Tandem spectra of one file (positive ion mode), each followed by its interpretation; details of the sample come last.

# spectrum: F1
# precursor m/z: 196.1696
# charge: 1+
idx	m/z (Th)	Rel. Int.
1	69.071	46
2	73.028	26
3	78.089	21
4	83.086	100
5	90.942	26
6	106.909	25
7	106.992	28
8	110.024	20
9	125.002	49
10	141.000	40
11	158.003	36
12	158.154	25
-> Composition C12H22NO+; not identified further. This scan alone may not settle the call. Much of the strong signal is not assigned to this ion. RT 7.3 min.

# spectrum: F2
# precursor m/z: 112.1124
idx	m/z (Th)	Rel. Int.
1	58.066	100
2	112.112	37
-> Tentative composition C7H14N+. The call may need more than this one scan. (p = 0.60). RT 7.3 min.
Ranked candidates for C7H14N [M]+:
1,1-dimethyl-3,6-dihydro-2H-pyridin-1-ium, C[N+]1(C)CC=CCC1 0.22
other 0.78

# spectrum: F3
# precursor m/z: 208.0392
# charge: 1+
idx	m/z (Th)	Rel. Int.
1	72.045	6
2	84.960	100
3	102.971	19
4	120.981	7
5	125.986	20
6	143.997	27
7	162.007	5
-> Probably not a sample metabolite as such: calcium adduct ion, CaC7H10N3O2+. (p = 0.80). RT 7.3 min.

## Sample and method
Source given for the study: Water
Study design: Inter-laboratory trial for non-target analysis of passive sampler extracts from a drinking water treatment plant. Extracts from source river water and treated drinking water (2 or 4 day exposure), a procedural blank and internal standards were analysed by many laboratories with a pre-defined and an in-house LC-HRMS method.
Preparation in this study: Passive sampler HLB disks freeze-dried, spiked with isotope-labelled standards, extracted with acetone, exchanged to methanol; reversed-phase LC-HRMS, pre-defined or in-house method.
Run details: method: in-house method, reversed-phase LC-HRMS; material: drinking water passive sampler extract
